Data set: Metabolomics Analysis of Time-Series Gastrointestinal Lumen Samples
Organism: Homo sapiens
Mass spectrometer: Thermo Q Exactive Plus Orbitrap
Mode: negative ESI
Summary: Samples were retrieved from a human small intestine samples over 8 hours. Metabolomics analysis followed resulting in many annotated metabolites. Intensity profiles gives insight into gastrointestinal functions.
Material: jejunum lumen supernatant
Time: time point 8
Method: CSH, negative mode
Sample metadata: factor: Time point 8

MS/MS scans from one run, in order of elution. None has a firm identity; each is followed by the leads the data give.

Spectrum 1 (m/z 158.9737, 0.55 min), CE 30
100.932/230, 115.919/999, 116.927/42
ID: Likely inorganic or metal-containing ion. (p = 0.80)

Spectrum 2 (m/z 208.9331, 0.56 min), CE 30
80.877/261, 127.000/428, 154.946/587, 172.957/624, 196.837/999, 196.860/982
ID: Tentative composition C7H4Cl3O-. A better scan would help confirm this. Some main peaks are unassigned, so the spectrum may be mixed.

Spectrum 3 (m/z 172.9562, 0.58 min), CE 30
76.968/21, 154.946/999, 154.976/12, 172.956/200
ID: Tentative composition C7H3Cl2O-. Possibly formed in the source. (p = 0.83)

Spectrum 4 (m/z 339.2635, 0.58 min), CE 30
102.991/18, 174.989/16, 179.180/18, 196.169/64 "C12H22NO- (loss of C7H13NO2)", 214.180/999 "C12H24NO2- (loss of C7H11NO)", 240.159/367 "C13H22NO3- (loss of C6H13N)", 256.903/70, 339.263/411 "precursor"
ID: Likely CUDA (internal standard), O=C(O)CCCCCCCCCCCNC(=O)NC1CCCCC1 or a close isomer (C19H36N2O3, [M-H]-). (p = 0.75).
Structure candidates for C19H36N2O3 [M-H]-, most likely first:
- CUDA (internal standard), O=C(O)CCCCCCCCCCCNC(=O)NC1CCCCC1 0.75
- none of these 0.25

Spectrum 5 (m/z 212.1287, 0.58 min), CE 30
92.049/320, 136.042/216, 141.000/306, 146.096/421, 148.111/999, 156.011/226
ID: Mass differences fit CH2O2 + H2O to 148.111. Candidate ion formulas, none certain: C11H18NO3-, score 0.73. If right, neutral C11H19NO3, [M-H]-. If C11H18NO3-: fragments: 148.111 C10H14N-, 146.096 C10H12N-, 92.049 C6H6N-. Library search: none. The spectrum may be mixed.

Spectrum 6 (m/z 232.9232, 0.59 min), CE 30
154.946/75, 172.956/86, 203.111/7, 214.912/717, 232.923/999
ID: Likely inorganic or metal-containing ion. (p = 0.80)

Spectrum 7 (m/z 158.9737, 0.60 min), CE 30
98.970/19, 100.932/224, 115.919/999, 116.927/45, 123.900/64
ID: Likely inorganic or metal-containing ion. (p = 0.80)

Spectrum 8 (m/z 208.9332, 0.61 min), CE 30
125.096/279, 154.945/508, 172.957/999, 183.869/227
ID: Tentative composition C7H4Cl3O-. A better scan would help confirm this.

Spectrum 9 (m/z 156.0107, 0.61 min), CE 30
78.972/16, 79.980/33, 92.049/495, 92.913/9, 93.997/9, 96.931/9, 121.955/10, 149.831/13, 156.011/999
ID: Candidate ion formulas, none certain: C6H6NO2S-, score 0.77. If right, neutral C6H7NO2S, [M-H]-. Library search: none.

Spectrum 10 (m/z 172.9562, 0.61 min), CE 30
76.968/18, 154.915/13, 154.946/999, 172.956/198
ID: Tentative composition C7H3Cl2O-. Possibly formed in the source. (p = 0.83)

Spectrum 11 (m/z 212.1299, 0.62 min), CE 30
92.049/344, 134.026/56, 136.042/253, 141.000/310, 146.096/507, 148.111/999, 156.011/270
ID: Candidate ion formulas, none certain: C11H18NO3-, score 0.46. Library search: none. The spectrum may be mixed.

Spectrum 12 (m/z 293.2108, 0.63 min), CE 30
121.101/114 "C9H13- (loss of C9H16O3)", 171.101/165 "C9H15O3- (loss of C9H14)", 183.137/134 "C11H19O2- (loss of C7H10O)", 221.154/149 "C14H21O2- (loss of C4H8O)", 232.923/547, 235.169/503 "C15H23O2- (loss of C3H6O)", 236.104/114, 274.879/966, 275.201/801 "C18H27O2- (loss of H2O)", 293.211/999 "precursor"
ID: C18H29O3-; most likely C18H30O3 as [M-H]-. No structure assigned. (p = 0.96)

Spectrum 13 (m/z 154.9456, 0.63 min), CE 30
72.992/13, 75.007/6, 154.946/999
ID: Tentative composition C7HCl2-. Possibly formed in the source.

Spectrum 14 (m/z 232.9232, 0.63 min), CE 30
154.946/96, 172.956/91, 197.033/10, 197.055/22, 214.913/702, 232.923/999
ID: Likely inorganic or metal-containing ion. (p = 0.80)

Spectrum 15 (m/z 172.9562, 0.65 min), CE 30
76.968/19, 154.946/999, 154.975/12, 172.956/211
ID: Tentative composition C7H3Cl2O-. Possibly formed in the source. (p = 0.82)

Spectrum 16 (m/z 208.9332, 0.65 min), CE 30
80.040/186, 145.857/231, 154.946/963, 172.956/999 "C7H3Cl2O- (loss of HCl)", 198.941/834
ID: C7H4Cl3O-; most likely C7H5Cl3O as [M-H]-. No structure assigned. (p = 0.71)

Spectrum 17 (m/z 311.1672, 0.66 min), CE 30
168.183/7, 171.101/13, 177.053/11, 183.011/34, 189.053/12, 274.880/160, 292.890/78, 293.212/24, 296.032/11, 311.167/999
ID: Tentative composition C17H27O3S-. A better scan would help confirm this.

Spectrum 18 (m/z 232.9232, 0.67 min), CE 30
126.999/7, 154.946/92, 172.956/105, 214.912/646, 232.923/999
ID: Likely inorganic or metal-containing ion. (p = 0.80)

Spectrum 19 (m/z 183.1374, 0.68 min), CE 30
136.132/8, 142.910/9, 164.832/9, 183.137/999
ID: Tentative composition C11H19O2-.

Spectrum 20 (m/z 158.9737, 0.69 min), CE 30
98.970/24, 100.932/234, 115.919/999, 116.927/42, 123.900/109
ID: Likely inorganic or metal-containing ion. (p = 0.80)

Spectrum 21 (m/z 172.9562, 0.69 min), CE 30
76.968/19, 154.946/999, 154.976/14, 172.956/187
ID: Tentative composition C7H3Cl2O-. Possibly formed in the source. (p = 0.88)

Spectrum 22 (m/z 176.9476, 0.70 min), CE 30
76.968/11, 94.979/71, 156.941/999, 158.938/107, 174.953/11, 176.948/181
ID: Mass differences fit H2O to 158.938, HF to 156.941. No confident formula. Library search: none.

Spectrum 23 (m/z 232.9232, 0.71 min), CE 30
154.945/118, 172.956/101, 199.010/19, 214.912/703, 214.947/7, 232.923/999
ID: Likely inorganic or metal-containing ion. (p = 0.80)

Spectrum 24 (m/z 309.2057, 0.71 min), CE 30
96.958/999, 151.111/140 "C10H15O- (loss of C8H14O3)", 155.106/310 "C9H15O2- (loss of C9H14O2)", 165.126/153 "C11H17O- (loss of C7H12O3)", 171.101/591 "C9H15O3- (loss of C9H14O)", 175.038/194, 185.116/844 "C10H17O3- (loss of C8H12O)", 209.117/660 "C12H17O3- (loss of C6H12O)", 291.194/647 "C18H27O3- (loss of H2O)", 309.207/534 "precursor"
ID: Composition C18H29O4-; not identified further. (p = 1.00)

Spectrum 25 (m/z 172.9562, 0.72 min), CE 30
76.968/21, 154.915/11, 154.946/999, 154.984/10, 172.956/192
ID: Tentative composition C7H3Cl2O-. Possibly formed in the source. (p = 0.88)

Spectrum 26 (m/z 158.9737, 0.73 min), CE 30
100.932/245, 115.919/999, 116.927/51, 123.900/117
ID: Likely inorganic or metal-containing ion. (p = 0.80)

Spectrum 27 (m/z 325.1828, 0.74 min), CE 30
183.010/41 "C8H7O3S- (loss of C10H22)", 184.018/6 "C8H8O3S-•", 197.026/8 "C9H9O3S- (loss of C9H20)", 325.183/999 "precursor"
ID: Tentatively 4-dodecan-6-ylbenzenesulfonic acid, CCCCCCC(CCCCC)c1ccc(S(=O)(=O)O)cc1 or a related isomer (C18H30O3S, [M-H]-). (p = 0.52).
Structure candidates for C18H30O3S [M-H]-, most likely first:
- 4-dodecan-3-ylbenzenesulfonic acid, CCCCCCCCCC(CC)c1ccc(S(=O)(=O)O)cc1 0.30
- 4-dodecan-2-ylbenzenesulfonic acid, CCCCCCCCCCC(C)c1ccc(S(=O)(=O)O)cc1 0.09
- 4-dodecan-6-ylbenzenesulfonic acid, CCCCCCC(CCCCC)c1ccc(S(=O)(=O)O)cc1 0.03
- 4-(4,6,8-trimethylnonan-3-yl)benzenesulfonic acid, CCC(c1ccc(S(=O)(=O)O)cc1)C(C)CC(C)CC(C)C 0.03
- none of these 0.55

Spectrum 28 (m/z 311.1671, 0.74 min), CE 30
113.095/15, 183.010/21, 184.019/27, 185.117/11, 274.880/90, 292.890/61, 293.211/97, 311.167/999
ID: Tentative composition C17H27O3S-. A better scan would help confirm this.

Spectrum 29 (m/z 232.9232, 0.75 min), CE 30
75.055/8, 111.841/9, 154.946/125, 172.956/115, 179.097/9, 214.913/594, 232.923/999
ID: Likely inorganic or metal-containing ion. (p = 0.80)

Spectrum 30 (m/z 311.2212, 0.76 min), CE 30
125.095/54, 183.012/73, 185.117/112 "C10H17O3- (loss of C8H14O)", 274.879/689, 292.890/376, 293.211/999 "C18H29O3- (loss of H2O)", 296.031/92, 311.220/205 "precursor"
ID: C18H31O4-; most likely C18H32O4 as [M-H]-. No structure assigned. (p = 0.89).
Structure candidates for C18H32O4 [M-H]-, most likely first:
- CCCCCC1OC1CC1OC1CCCCCCCC(=O)O 0.08
- none of these 0.92
